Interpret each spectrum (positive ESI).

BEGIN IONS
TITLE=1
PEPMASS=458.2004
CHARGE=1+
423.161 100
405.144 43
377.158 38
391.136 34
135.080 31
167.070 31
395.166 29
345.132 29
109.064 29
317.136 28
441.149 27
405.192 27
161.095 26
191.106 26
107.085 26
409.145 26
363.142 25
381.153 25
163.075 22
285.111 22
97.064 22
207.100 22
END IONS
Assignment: Best ion formula, uncertain: C21H32NO10+. Elutes at 6.2 min.
Peak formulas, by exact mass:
  97.064 C6H9O+
  107.085 C8H11+
  109.064 C7H9O+
  135.080 C9H11O+
  161.095 C11H13O+
  163.075 C10H11O2+
  167.070 C9H11O3+
  191.106 C12H15O2+
  207.100 C12H15O3+
  317.136 C18H21O5+ loss of C3H11NO5
  345.132 C19H21O6+ loss of C2H11NO4
  363.142 C19H23O7+ loss of C2H9NO3
  377.158 C20H25O7+ loss of CH7NO3
  381.153 C19H25O8+ loss of C2H7NO2
  391.136 C20H23O8+ loss of CH9NO2
Possible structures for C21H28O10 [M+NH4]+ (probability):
  Picrodendrin A, COC(CO)=C1CC2(OC1=O)C1OC1C1(O)C3C(=O)OC(C(OC)C21C)C3(O)C(C)C: 0.16
  other: 0.84

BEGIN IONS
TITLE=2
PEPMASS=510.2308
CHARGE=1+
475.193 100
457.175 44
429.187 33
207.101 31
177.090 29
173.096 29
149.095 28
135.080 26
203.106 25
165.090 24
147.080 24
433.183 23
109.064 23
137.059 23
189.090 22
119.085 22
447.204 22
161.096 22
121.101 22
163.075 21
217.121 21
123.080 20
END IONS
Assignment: Best ion formula, uncertain: C25H36NO10+. Elutes at 6.4 min.
Peak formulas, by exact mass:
  109.064 C7H9O+
  119.085 C9H11+
  121.101 C9H13+
  123.080 C8H11O+
  135.080 C9H11O+
  137.059 C8H9O2+
  147.080 C10H11O+
  149.095 C10H13O+
  161.096 C11H13O+
  163.075 C10H11O2+
  165.090 C10H13O2+
  173.096 C12H13O+
  177.090 C11H13O2+
  189.090 C12H13O2+
  203.106 C13H15O2+
  207.101 C12H15O3+
  217.121 C14H17O2+
  429.187 C24H29O7+ loss of CH7NO3
  433.183 C23H29O8+ loss of C2H7NO2
  475.193 C25H31O9+ loss of H2O + NH3

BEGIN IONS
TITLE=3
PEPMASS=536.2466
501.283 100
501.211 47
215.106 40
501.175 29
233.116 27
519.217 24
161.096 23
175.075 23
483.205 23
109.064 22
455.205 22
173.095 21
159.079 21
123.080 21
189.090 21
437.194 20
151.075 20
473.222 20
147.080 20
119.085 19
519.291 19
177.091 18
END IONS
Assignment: Ion C27H38NO10+, likely [M+NH4]+ of C27H34O10; structure open. Elutes at 6.0 min.
Peak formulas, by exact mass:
  109.064 C7H9O+
  119.085 C9H11+
  123.080 C8H11O+
  147.080 C10H11O+
  151.075 C9H11O2+
  159.079 C11H11O+
  161.096 C11H13O+
  173.095 C12H13O+
  175.075 C11H11O2+
  177.091 C11H13O2+
  189.090 C12H13O2+
  215.106 C14H15O2+
  233.116 C14H17O3+
  437.194 C26H29O6+ loss of CH9NO4
  455.205 C26H31O7+ loss of CH7NO3
  473.222 C22H35NO10+•
  501.211 C27H33O9+ loss of H2O + NH3
Possible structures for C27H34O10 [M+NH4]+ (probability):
  COC(=O)C(O)C1C2(C)CC3(O)C4C(OC56CC(=O)OC(c7ccoc7)C5(C)CCC(C13C)C46O)C2O: 0.38
  COC(=O)C(O)C1C(C)(C)C(=O)C2(O)CC34OC2(O)C1(C)C3CCC1(C)C(c2ccoc2)OC(=O)CC14: 0.07
  other: 0.55

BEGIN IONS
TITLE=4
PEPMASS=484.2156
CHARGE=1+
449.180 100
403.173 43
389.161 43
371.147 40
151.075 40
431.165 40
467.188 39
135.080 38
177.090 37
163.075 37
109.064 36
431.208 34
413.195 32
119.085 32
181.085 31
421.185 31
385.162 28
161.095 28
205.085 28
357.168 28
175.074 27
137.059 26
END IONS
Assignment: Best ion formula, uncertain: C23H34NO10+. Elutes at 6.0 min.
Peak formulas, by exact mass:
  109.064 C7H9O+
  119.085 C9H11+
  135.080 C9H11O+
  137.059 C8H9O2+
  151.075 C9H11O2+
  161.095 C11H13O+
  163.075 C10H11O2+
  175.074 C11H11O2+
  177.090 C11H13O2+
  181.085 C10H13O3+
  205.085 C12H13O3+
  357.168 C21H25O5+ loss of C2H9NO5
  371.147 C21H23O6+ loss of C2H11NO4
  385.162 C22H25O6+ loss of CH9NO4
  403.173 C22H27O7+ loss of CH7NO3
  421.185 C22H29O8+ loss of CH5NO2
  449.180 C23H29O9+ loss of H2O + NH3
  467.188 C23H31O10+ loss of NH3

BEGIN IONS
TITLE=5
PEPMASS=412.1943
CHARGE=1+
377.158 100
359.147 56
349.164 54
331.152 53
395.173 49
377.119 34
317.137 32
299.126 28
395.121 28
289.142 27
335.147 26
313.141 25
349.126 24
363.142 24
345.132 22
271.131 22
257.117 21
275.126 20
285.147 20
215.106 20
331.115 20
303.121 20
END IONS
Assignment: Ion C20H30NO8+, likely [M+NH4]+ of C20H26O8; structure open. This scan alone may not settle the call. Elutes at 5.8 min.
Peak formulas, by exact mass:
  215.106 C14H15O2+ loss of C6H15NO6
  271.131 C17H19O3+ loss of C3H11NO5
  275.126 C16H19O4+ loss of C4H11NO4
  285.147 C18H21O3+ loss of C2H9NO5
  289.142 C17H21O4+ loss of C3H9NO4
  299.126 C18H19O4+ loss of C2H11NO4
  303.121 C17H19O5+ loss of C3H11NO3
  313.141 C19H21O4+ loss of CH9NO4
  317.137 C18H21O5+ loss of C2H9NO3
  331.115 C18H19O6+ loss of C2H11NO2
  331.152 C19H23O5+ loss of CH7NO3
  335.147 C18H23O6+ loss of C2H7NO2
  345.132 C19H21O6+ loss of CH9NO2
  349.126 C18H21O7+ loss of C2H9NO
  349.164 C19H25O6+ loss of CH5NO2
  359.147 C20H23O6+ loss of 2 H2O + NH3
  363.142 C19H23O7+ loss of CH7NO
  377.158 C20H25O7+ loss of H2O + NH3

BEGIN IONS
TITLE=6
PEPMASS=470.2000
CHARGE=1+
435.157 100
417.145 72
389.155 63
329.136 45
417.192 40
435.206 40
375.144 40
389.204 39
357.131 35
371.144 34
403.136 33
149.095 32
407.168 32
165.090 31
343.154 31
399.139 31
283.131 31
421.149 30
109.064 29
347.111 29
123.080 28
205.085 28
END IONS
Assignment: Best ion formula, uncertain: C22H32NO10+. Elutes at 5.7 min.
Peak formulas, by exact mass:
  109.064 C7H9O+
  123.080 C8H11O+
  149.095 C10H13O+
  165.090 C10H13O2+
  205.085 C12H13O3+
  329.136 C19H21O5+ loss of C3H11NO5
  343.154 C20H23O5+ loss of C2H9NO5
  357.131 C20H21O6+ loss of C2H11NO4
  403.136 C21H23O8+ loss of CH9NO2
  407.168 C21H27O8+ loss of CH5NO2
  421.149 C21H25O9+ loss of CH7NO

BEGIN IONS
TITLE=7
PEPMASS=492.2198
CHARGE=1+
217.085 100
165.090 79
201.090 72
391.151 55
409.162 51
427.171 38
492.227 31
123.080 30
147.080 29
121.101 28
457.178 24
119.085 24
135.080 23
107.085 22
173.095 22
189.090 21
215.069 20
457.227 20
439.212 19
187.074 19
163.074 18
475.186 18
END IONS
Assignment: Best ion formula, uncertain: C25H34NO9+. This ion alone may not settle the call. Elutes at 6.2 min.
Peak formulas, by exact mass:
  107.085 C8H11+
  119.085 C9H11+
  121.101 C9H13+
  123.080 C8H11O+
  135.080 C9H11O+
  147.080 C10H11O+
  163.074 C10H11O2+
  165.090 C10H13O2+
  173.095 C12H13O+
  187.074 C12H11O2+
  189.090 C12H13O2+
  201.090 C13H13O2+
  215.069 C13H11O3+
  217.085 C13H13O3+
  391.151 C24H23O5+ loss of CH11NO4
  409.162 C24H25O6+ loss of CH9NO3
  492.227 C25H34NO9+ (precursor)

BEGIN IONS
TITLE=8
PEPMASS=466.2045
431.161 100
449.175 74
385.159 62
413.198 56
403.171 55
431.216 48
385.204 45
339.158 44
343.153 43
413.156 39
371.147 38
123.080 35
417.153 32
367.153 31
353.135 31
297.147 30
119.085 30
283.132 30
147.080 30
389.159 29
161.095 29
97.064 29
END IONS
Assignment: Ion C23H32NO9+, likely [M+NH4]+ of C23H28O9; structure open. Elutes at 6.3 min.
Peak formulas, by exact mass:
  97.064 C6H9O+
  119.085 C9H11+
  123.080 C8H11O+
  147.080 C10H11O+
  161.095 C11H13O+
  283.132 C18H19O3+ loss of C5H13NO6
  297.147 C19H21O3+ loss of C4H11NO6
  339.158 C21H23O4+ loss of C2H9NO5
  343.153 C20H23O5+ loss of C3H9NO4
  353.135 C21H21O5+ loss of C2H11NO4
  367.153 C22H23O5+ loss of CH9NO4
  371.147 C21H23O6+ loss of C2H9NO3
  389.159 C21H25O7+ loss of C2H7NO2
  417.153 C22H25O8+ loss of CH7NO

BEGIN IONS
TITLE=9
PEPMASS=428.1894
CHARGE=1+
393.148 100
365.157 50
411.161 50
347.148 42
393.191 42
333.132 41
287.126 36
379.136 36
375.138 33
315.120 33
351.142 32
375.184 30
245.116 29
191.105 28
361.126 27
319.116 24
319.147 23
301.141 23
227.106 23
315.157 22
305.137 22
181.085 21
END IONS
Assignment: Ion C20H30NO9+, likely [M+NH4]+ of C20H26O9; structure open. Elutes at 6.3 min.
Peak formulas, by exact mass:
  181.085 C10H13O3+
  191.105 C12H15O2+
  227.106 C15H15O2+
  245.116 C15H17O3+ loss of C5H13NO6
  287.126 C17H19O4+ loss of C3H11NO5
  301.141 C18H21O4+ loss of C2H9NO5
  305.137 C17H21O5+ loss of C3H9NO4
  315.157 C19H23O4+ loss of CH7NO5
  319.116 C17H19O6+ loss of C3H11NO3
  333.132 C18H21O6+ loss of C2H9NO3
  347.148 C19H23O6+ loss of CH7NO3
  351.142 C18H23O7+ loss of C2H7NO2
  361.126 C19H21O7+ loss of CH9NO2
  365.157 C19H25O7+ loss of CH5NO2
  379.136 C19H23O8+ loss of CH7NO

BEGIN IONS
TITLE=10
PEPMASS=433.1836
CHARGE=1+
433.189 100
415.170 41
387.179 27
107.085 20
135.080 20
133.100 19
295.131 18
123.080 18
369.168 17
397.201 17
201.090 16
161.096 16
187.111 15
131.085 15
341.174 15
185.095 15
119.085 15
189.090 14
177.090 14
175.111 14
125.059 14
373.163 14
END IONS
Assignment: Losses from the precursor: CH2O2 to 387.179, C2H4O2 to 373.163, CH2O2 + H2O to 369.168. Fragments with one fitting formula: 135.080 C9H11O+, 133.100 C10H13+, 131.085 C10H11+, 125.059 C7H9O2+, 123.080 C8H11O+, 119.085 C9H11+, 107.085 C8H11+. Elutes at 6.1 min.

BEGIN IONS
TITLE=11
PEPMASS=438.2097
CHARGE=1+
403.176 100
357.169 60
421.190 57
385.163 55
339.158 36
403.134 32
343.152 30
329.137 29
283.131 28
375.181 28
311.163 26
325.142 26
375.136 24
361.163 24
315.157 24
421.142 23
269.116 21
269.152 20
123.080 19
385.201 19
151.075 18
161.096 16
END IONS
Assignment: Ion C22H32NO8+, likely [M+NH4]+ of C22H28O8; structure open. Elutes at 6.1 min.
Peak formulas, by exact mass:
  123.080 C8H11O+
  151.075 C9H11O2+
  161.096 C11H13O+
  269.152 C18H21O2+ loss of C4H11NO6
  311.163 C20H23O3+ loss of C2H9NO5
  315.157 C19H23O4+ loss of C3H9NO4
  325.142 C20H21O4+ loss of C2H11NO4
  329.137 C19H21O5+ loss of C3H11NO3
  339.158 C21H23O4+ loss of CH9NO4
  343.152 C20H23O5+ loss of C2H9NO3
  357.169 C21H25O5+ loss of CH7NO3
  361.163 C20H25O6+ loss of C2H7NO2
  385.163 C22H25O6+ loss of 2 H2O + NH3

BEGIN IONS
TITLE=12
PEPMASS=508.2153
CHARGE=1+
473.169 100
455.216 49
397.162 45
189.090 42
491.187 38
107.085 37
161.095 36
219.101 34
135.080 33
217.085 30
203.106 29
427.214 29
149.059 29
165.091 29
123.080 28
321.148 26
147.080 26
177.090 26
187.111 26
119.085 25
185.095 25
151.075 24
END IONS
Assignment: Ion C25H34NO10+, likely [M+NH4]+ of C25H30O10; structure open. Elutes at 6.1 min.
Peak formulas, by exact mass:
  107.085 C8H11+
  119.085 C9H11+
  123.080 C8H11O+
  135.080 C9H11O+
  147.080 C10H11O+
  149.059 C9H9O2+
  151.075 C9H11O2+
  161.095 C11H13O+
  165.091 C10H13O2+
  177.090 C11H13O2+
  185.095 C13H13O+
  187.111 C13H15O+
  189.090 C12H13O2+
  203.106 C13H15O2+
  217.085 C13H13O3+
  219.101 C13H15O3+
  397.162 C23H25O6+ loss of C2H9NO4
  491.187 C25H31O10+ loss of NH3

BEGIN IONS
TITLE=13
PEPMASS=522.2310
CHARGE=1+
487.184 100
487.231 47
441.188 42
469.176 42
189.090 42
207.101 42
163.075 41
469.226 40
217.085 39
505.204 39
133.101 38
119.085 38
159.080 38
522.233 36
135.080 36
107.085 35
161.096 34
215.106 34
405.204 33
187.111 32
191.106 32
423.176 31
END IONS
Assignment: Best ion formula, uncertain: C26H36NO10+. Elutes at 6.3 min.
Peak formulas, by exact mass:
  107.085 C8H11+
  119.085 C9H11+
  133.101 C10H13+
  135.080 C9H11O+
  159.080 C11H11O+
  161.096 C11H13O+
  163.075 C10H11O2+
  187.111 C13H15O+
  189.090 C12H13O2+
  191.106 C12H15O2+
  207.101 C12H15O3+
  215.106 C14H15O2+
  217.085 C13H13O3+
  441.188 C25H29O7+ loss of CH7NO3
  505.204 C26H33O10+ loss of NH3
  522.233 C26H36NO10+ (precursor)

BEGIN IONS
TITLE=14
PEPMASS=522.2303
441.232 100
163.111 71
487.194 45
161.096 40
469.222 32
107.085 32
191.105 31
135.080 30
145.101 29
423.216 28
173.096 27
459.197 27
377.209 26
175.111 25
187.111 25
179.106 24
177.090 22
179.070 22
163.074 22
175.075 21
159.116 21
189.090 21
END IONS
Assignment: Best ion formula, uncertain: C26H36NO10+. Elutes at 5.9 min.
Peak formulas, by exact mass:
  107.085 C8H11+
  135.080 C9H11O+
  145.101 C11H13+
  159.116 C12H15+
  161.096 C11H13O+
  163.074 C10H11O2+
  163.111 C11H15O+
  173.096 C12H13O+
  175.075 C11H11O2+
  175.111 C12H15O+
  177.090 C11H13O2+
  179.070 C10H11O3+
  179.106 C11H15O2+
  187.111 C13H15O+
  189.090 C12H13O2+
  191.105 C12H15O2+
  377.209 C25H29O3+ loss of CH7NO7
  487.194 C26H31O9+ loss of H2O + NH3

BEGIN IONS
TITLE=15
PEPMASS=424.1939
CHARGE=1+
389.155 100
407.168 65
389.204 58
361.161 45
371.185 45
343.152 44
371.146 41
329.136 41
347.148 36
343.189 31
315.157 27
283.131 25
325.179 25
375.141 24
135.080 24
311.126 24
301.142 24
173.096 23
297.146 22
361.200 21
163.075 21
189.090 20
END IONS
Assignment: Ion C21H30NO8+, likely [M+NH4]+ of C21H26O8; structure open. Elutes at 6.3 min.
Peak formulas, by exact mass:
  135.080 C9H11O+
  163.075 C10H11O2+
  173.096 C12H13O+
  189.090 C12H13O2+
  283.131 C18H19O3+ loss of C3H11NO5
  297.146 C19H21O3+ loss of C2H9NO5
  301.142 C18H21O4+ loss of C3H9NO4
  311.126 C19H19O4+ loss of C2H11NO4
  315.157 C19H23O4+ loss of C2H7NO4
  329.136 C19H21O5+ loss of C2H9NO3
  343.152 C20H23O5+ loss of CH7NO3
  347.148 C19H23O6+ loss of C2H7NO2
  371.146 C21H23O6+ loss of 2 H2O + NH3
  375.141 C20H23O7+ loss of CH7NO
  407.168 C21H27O8+ loss of NH3

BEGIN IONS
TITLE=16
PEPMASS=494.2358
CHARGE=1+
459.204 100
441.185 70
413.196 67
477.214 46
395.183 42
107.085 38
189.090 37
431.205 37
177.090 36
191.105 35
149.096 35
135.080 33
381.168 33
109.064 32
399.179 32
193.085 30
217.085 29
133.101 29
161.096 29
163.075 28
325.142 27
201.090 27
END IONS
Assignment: Best ion formula, uncertain: C25H36NO9+. Elutes at 6.3 min.
Peak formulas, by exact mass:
  107.085 C8H11+
  109.064 C7H9O+
  133.101 C10H13+
  135.080 C9H11O+
  149.096 C10H13O+
  161.096 C11H13O+
  163.075 C10H11O2+
  177.090 C11H13O2+
  189.090 C12H13O2+
  191.105 C12H15O2+
  193.085 C11H13O3+
  201.090 C13H13O2+
  217.085 C13H13O3+
  381.168 C23H25O5+ loss of C2H11NO4
  395.183 C24H27O5+ loss of CH9NO4
  399.179 C23H27O6+ loss of C2H9NO3
  431.205 C24H31O7+ loss of CH5NO2

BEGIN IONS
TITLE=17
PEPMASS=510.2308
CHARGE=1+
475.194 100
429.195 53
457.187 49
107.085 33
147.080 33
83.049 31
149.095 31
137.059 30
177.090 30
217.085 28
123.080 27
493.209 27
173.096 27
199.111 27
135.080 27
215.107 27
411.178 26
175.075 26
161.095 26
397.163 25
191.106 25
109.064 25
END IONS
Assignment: Best ion formula, uncertain: C25H36NO10+. Elutes at 5.9 min.
Peak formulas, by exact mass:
  83.049 C5H7O+
  107.085 C8H11+
  109.064 C7H9O+
  123.080 C8H11O+
  135.080 C9H11O+
  137.059 C8H9O2+
  147.080 C10H11O+
  149.095 C10H13O+
  161.095 C11H13O+
  173.096 C12H13O+
  175.075 C11H11O2+
  177.090 C11H13O2+
  191.106 C12H15O2+
  199.111 C14H15O+
  217.085 C13H13O3+
  397.163 C23H25O6+ loss of C2H11NO4
  411.178 C24H27O6+ loss of CH9NO4
  475.194 C25H31O9+ loss of H2O + NH3

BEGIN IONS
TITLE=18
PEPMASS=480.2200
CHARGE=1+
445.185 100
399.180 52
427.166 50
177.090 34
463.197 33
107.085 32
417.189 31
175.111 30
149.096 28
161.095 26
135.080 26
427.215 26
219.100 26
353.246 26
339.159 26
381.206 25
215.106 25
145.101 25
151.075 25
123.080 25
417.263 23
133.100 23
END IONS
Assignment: Best ion formula, uncertain: C24H34NO9+. Elutes at 6.3 min.
Peak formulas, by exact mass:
  107.085 C8H11+
  123.080 C8H11O+
  133.100 C10H13+
  135.080 C9H11O+
  145.101 C11H13+
  149.096 C10H13O+
  151.075 C9H11O2+
  161.095 C11H13O+
  175.111 C12H15O+
  177.090 C11H13O2+
  215.106 C14H15O2+
  219.100 C13H15O3+
  339.159 C21H23O4+ loss of C3H11NO5
  399.180 C23H27O6+ loss of CH7NO3
  417.189 C23H29O7+ loss of CH5NO2
  445.185 C24H29O8+ loss of H2O + NH3

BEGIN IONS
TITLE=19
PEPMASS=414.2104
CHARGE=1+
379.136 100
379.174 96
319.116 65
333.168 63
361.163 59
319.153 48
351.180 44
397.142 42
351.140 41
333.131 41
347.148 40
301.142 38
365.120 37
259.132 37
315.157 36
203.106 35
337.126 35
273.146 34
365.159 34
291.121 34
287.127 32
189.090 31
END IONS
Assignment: Ion C20H32NO8+, likely [M+NH4]+ of C20H28O8; structure open. Elutes at 6.3 min.
Peak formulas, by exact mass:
  189.090 C12H13O2+
  203.106 C13H15O2+
  273.146 C17H21O3+ loss of C3H11NO5
  287.127 C17H19O4+ loss of C3H13NO4
  301.142 C18H21O4+ loss of C2H11NO4
  315.157 C19H23O4+ loss of CH9NO4
  319.116 C17H19O6+ loss of C3H13NO2
  319.153 C18H23O5+ loss of C2H9NO3
  333.131 C18H21O6+ loss of C2H11NO2
  333.168 C19H25O5+ loss of CH7NO3
  337.126 C17H21O7+ loss of C3H11NO
  347.148 C19H23O6+ loss of CH9NO2
  351.180 C19H27O6+ loss of CH5NO2
  361.163 C20H25O6+ loss of 2 H2O + NH3
  365.159 C19H25O7+ loss of CH7NO
  379.174 C20H27O7+ loss of H2O + NH3

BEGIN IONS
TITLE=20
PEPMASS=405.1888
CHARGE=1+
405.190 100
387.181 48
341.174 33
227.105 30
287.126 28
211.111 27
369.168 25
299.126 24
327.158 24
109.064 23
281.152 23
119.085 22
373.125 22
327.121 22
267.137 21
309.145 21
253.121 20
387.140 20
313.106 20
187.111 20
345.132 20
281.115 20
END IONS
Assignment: Ion C22H29O7+, likely [M+H]+ of C22H28O7; structure open. Likely class: Prenol lipids. Elutes at 6.1 min.
Peak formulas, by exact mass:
  109.064 C7H9O+
  119.085 C9H11+
  187.111 C13H15O+
  211.111 C15H15O+ loss of C7H14O6
  227.105 C15H15O2+ loss of C7H14O5
  253.121 C17H17O2+ loss of C5H12O5
  267.137 C18H19O2+ loss of C4H10O5
  281.152 C19H21O2+ loss of C3H8O5
  287.126 C17H19O4+ loss of C5H10O3
  299.126 C18H19O4+ loss of C4H10O3
  327.121 C19H19O5+ loss of C3H10O2
  327.158 C20H23O4+ loss of C2H6O3
  341.174 C21H25O4+ loss of CH2O2 + H2O
  345.132 C19H21O6+ loss of C3H8O
  369.168 C22H25O5+ loss of 2 H2O
  405.190 C22H29O7+ (precursor)

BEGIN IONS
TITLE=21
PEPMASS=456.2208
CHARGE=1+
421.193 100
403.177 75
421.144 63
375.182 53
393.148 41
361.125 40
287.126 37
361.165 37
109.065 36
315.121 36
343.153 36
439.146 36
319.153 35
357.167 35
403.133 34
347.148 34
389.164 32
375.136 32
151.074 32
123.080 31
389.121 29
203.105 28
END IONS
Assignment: Ion C22H34NO9+, likely [M+NH4]+ of C22H30O9; structure open. This scan alone may not settle the call. Elutes at 6.1 min.
Peak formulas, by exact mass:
  109.065 C7H9O+
  123.080 C8H11O+
  151.074 C9H11O2+
  203.105 C13H15O2+
  319.153 C18H23O5+ loss of C4H11NO4
  343.153 C20H23O5+ loss of C2H11NO4
  347.148 C19H23O6+ loss of C3H11NO3
  357.167 C21H25O5+ loss of CH9NO4
  361.165 C20H25O6+ loss of C2H9NO3

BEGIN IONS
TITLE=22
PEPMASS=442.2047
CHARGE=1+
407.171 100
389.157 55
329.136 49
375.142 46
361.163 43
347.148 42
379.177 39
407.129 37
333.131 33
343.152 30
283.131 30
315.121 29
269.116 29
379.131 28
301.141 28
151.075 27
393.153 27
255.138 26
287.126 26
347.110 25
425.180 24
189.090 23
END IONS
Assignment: Ion C21H32NO9+, likely [M+NH4]+ of C21H28O9; structure open. Elutes at 5.9 min.
Peak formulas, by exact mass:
  151.075 C9H11O2+
  189.090 C12H13O2+
  283.131 C18H19O3+ loss of C3H13NO6
  301.141 C18H21O4+ loss of C3H11NO5
  315.121 C18H19O5+ loss of C3H13NO4
  329.136 C19H21O5+ loss of C2H11NO4
  333.131 C18H21O6+ loss of C3H11NO3
  343.152 C20H23O5+ loss of CH9NO4
  347.110 C18H19O7+ loss of C3H13NO2
  347.148 C19H23O6+ loss of C2H9NO3
  361.163 C20H25O6+ loss of CH7NO3
  375.142 C20H23O7+ loss of CH9NO2
  389.157 C21H25O7+ loss of 2 H2O + NH3
  393.153 C20H25O8+ loss of CH7NO
  425.180 C21H29O9+ loss of NH3

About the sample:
Source given for the study: environmental samples
Mass spectrometer: Q Exactive
Extract: solid phase extraction (PPL), methanol
Material: soil dissolved organic matter
Setting: Amazon rain-forest soil
Method: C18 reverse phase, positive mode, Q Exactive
Data set: Soil DOM
Tags: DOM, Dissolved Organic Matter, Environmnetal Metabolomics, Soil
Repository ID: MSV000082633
